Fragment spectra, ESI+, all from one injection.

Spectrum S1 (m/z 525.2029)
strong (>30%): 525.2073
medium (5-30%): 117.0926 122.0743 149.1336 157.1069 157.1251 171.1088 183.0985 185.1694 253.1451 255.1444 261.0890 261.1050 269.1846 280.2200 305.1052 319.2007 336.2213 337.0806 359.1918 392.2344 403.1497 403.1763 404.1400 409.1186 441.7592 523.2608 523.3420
Low-mass fragments fit 149.1336 C11H17+, 117.0926 C6H13O2+. Eluted at 5.7 min.

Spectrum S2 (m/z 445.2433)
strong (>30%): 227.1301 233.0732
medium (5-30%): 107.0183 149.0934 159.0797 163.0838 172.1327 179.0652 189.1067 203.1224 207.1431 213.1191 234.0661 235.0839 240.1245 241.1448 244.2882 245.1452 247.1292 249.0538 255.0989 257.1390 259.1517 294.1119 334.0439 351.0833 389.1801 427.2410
Mass differences fit C4H8 to 389.1801. Eluted at 4.5 min.

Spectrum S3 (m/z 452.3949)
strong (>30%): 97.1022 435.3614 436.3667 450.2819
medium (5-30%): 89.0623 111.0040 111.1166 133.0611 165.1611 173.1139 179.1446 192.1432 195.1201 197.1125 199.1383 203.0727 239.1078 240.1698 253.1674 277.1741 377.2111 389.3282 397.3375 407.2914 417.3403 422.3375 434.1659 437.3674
Low-mass fragments fit 111.1166 C8H15+, 97.1022 C7H13+. Eluted at 7.3 min.

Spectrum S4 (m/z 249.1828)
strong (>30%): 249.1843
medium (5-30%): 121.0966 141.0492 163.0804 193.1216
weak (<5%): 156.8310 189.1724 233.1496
Composition C16H25O2+; not identified further. A better scan would help confirm this. Eluted at 5.9 min.

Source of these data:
Species: Homo sapiens
Instrument: maXis
Study design: Skin swabs from human donor bodies decomposing outdoors at three facilities across seasons were profiled by untargeted LC-MS/MS. The study links metabolite changes during decomposition with microbial communities and aims to support postmortem interval prediction.
Treatment: decomposition of donor body outdoors
Material: skin swab
Method: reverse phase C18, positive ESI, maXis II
Clinical group: deceased
Extract: 80% methanol
Project: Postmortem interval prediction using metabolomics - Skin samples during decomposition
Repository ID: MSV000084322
